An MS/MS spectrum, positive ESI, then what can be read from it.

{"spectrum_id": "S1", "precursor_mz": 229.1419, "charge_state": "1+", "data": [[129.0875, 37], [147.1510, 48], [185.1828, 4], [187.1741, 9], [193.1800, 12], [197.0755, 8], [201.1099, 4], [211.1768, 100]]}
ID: Best ion formula, uncertain: C12H21O4+. This scan alone may not settle the call. Some main peaks are unassigned, so the spectrum may be mixed. Observed at 10.6 min.

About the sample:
Source: Homo sapiens
Mass spectrometer: LTQ Orbitrap Velos (Thermo Scientific)
Material: maternal plasma
Project: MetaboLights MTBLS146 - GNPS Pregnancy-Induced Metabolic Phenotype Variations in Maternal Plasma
Tags: Homo sapiens
